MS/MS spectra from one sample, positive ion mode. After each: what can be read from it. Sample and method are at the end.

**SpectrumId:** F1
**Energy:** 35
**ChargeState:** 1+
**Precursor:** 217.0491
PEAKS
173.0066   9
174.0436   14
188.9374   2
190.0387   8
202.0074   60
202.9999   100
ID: Ion formula C12H9O4+; adduct and structure open. This scan alone may not settle the call. Some main peaks are unassigned, so the spectrum may be mixed. RT 71.4 min.

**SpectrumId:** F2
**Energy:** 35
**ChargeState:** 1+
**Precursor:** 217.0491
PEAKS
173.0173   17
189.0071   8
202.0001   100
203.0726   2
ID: Ion formula C12H9O4+; adduct and structure open. This scan alone may not settle the call. Some main peaks are unassigned, so the spectrum may be mixed. RT 71.4 min.

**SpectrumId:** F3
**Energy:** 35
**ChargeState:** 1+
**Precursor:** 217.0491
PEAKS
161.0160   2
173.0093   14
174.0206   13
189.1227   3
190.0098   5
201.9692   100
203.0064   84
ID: Ion formula C12H9O4+; adduct and structure open. This scan alone may not settle the call. Some main peaks are unassigned, so the spectrum may be mixed. RT 71.4 min.

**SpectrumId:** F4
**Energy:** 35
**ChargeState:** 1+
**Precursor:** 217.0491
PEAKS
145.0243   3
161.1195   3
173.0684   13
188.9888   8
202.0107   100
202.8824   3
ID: Ion formula C12H9O4+; adduct and structure open. This scan alone may not settle the call. Some main peaks are unassigned, so the spectrum may be mixed. RT 71.4 min.

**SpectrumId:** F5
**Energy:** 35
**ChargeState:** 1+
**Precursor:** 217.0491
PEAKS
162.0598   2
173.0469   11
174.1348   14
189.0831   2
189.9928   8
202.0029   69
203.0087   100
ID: Ion formula C12H9O4+; adduct and structure open. This scan alone may not settle the call. Some main peaks are unassigned, so the spectrum may be mixed. RT 71.4 min.

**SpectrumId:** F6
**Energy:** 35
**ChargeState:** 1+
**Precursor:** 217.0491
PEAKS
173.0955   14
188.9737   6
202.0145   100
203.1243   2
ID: Ion formula C12H9O4+; adduct and structure open. This scan alone may not settle the call. Some main peaks are unassigned, so the spectrum may be mixed. RT 71.5 min.

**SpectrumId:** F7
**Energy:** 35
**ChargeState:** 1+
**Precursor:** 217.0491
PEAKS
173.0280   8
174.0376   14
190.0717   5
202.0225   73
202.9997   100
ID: Ion formula C12H9O4+; adduct and structure open. This scan alone may not settle the call. Some main peaks are unassigned, so the spectrum may be mixed. RT 71.5 min.

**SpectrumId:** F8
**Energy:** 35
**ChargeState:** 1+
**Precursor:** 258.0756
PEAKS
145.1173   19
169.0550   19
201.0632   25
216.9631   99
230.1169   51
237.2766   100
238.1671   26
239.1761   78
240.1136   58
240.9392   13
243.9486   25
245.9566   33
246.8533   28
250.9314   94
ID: Tentative composition C14H12NO4+. This ion alone may not settle the call. Some main peaks are unassigned, so the spectrum may be mixed. RT 71.5 min.

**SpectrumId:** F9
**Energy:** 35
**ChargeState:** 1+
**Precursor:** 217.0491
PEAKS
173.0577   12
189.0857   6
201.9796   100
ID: Ion formula C12H9O4+; adduct and structure open. This scan alone may not settle the call. Some main peaks are unassigned, so the spectrum may be mixed. RT 71.5 min.

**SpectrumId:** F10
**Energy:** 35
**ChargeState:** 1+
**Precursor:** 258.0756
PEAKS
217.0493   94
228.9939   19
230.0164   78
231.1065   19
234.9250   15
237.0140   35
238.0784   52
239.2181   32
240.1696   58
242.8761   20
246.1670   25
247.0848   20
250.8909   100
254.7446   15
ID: Tentative composition C14H12NO4+. This ion alone may not settle the call. Some main peaks are unassigned, so the spectrum may be mixed. RT 71.5 min.

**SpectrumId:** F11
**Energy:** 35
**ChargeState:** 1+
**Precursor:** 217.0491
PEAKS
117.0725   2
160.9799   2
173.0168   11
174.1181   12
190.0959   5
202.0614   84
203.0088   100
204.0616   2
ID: Ion formula C12H9O4+; adduct and structure open. This scan alone may not settle the call. Some main peaks are unassigned, so the spectrum may be mixed. RT 71.5 min.

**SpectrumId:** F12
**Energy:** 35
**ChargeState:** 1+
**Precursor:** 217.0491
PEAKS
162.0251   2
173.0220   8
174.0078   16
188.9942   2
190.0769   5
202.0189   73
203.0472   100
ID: Ion formula C12H9O4+; adduct and structure open. This scan alone may not settle the call. Some main peaks are unassigned, so the spectrum may be mixed. RT 71.5 min.

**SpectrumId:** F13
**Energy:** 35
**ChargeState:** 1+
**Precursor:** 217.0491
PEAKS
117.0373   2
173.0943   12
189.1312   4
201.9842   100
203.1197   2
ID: Ion formula C12H9O4+; adduct and structure open. This scan alone may not settle the call. Some main peaks are unassigned, so the spectrum may be mixed. RT 71.5 min.

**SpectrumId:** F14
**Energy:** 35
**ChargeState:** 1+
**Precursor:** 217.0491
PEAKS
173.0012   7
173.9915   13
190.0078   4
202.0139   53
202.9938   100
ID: Ion formula C12H9O4+; adduct and structure open. This scan alone may not settle the call. Some main peaks are unassigned, so the spectrum may be mixed. RT 71.5 min.

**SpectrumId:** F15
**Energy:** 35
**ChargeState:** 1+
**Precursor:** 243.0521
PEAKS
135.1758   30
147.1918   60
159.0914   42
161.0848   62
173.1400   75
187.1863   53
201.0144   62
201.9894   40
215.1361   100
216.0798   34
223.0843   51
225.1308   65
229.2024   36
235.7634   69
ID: No annotation. RT 71.7 min.

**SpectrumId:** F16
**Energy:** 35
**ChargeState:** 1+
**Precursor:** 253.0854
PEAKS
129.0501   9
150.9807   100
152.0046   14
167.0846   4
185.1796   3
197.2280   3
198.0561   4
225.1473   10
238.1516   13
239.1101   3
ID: Candidate ion formulas, none certain: C8H17N2O5S+, score 0.17. RT 73.0 min.

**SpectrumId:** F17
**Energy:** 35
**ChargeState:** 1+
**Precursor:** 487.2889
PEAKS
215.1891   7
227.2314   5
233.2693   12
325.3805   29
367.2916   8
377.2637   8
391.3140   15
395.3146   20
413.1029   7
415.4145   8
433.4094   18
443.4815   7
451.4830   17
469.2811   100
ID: Candidate ion formulas, none certain: C25H43O9+, score 0.43. RT 73.0 min.

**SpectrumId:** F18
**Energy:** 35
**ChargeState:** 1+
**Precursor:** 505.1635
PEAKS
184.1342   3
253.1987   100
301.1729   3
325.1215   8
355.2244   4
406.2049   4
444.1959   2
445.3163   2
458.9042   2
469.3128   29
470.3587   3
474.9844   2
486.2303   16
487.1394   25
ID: Candidate ion formulas, none certain: C24H29N2O8S+, score 0.13. RT 73.1 min.

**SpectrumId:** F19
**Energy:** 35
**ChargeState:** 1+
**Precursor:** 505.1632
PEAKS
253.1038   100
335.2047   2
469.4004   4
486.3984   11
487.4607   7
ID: Candidate ion formulas, none certain: C24H29N2O8S+, score 0.11. RT 73.1 min.

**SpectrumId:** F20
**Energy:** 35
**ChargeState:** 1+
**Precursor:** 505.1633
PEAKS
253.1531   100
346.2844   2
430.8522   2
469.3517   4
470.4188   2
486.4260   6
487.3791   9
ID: Candidate ion formulas, none certain: C24H29N2O8S+, score 0.16. RT 73.2 min.

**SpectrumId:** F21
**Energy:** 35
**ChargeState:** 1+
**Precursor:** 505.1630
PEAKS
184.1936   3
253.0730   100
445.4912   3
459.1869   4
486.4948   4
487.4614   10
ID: Candidate ion formulas, none certain: C24H29N2O8S+, score 0.15. RT 73.2 min.

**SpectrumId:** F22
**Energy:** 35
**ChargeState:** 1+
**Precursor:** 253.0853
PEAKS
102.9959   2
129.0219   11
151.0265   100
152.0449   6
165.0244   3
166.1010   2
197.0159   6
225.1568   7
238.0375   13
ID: Tentative composition C16H13O3+. This scan alone may not settle the call. Some main peaks are unassigned, so the spectrum may be mixed. RT 73.2 min.

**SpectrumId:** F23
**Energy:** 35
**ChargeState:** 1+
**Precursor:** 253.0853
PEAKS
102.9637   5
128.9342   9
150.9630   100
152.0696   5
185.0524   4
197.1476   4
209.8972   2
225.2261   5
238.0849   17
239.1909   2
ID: Tentative composition C16H13O3+. This scan alone may not settle the call. Some main peaks are unassigned, so the spectrum may be mixed. RT 73.3 min.

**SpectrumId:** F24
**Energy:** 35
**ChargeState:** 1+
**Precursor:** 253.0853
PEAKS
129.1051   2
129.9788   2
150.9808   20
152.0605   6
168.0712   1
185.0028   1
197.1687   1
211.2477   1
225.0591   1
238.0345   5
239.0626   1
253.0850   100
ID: Tentative composition C16H13O3+. This scan alone may not settle the call. RT 73.3 min.

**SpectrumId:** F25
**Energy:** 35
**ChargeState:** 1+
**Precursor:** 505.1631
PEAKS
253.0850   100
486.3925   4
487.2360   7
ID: The ion at 253.0850 would be the monomer if this is a proton-bound dimer. Candidate ion formulas, none certain: C32H25O6+, score 0.14; C24H29N2O8S+, score 0.11. RT 73.3 min.

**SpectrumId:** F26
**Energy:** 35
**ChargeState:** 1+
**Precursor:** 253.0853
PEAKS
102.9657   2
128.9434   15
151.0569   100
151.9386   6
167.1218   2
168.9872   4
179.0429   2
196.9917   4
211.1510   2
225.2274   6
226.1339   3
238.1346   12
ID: Tentative composition C16H13O3+. This scan alone may not settle the call. Some main peaks are unassigned, so the spectrum may be mixed. RT 73.3 min.

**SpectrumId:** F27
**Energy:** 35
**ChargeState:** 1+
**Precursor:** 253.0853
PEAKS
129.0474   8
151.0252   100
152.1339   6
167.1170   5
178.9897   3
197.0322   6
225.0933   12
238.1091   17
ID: Tentative composition C16H13O3+. This scan alone may not settle the call. Some main peaks are unassigned, so the spectrum may be mixed. RT 73.3 min.

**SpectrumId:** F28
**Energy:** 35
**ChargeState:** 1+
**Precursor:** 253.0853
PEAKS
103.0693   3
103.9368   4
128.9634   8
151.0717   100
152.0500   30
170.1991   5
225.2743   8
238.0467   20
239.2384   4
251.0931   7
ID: Tentative composition C16H13O3+. This scan alone may not settle the call. RT 73.3 min.

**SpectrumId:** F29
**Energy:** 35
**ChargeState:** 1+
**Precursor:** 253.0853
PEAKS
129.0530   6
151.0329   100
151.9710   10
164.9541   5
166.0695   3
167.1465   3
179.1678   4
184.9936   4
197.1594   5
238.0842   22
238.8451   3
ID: Tentative composition C16H13O3+. This scan alone may not settle the call. Some main peaks are unassigned, so the spectrum may be mixed. RT 73.3 min.

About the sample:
Listed for the study as a whole: Petroselinum crispum, blank sample
Mass spectrometer: LTQ-FT (Thermo Fisher Scientific)
This injection: treatment: cultivation shelf grown; cultivar: Paramount; organism: Petroselinum crispum; tissue: shoot
Project: LC-MS analysis of parsley
Repository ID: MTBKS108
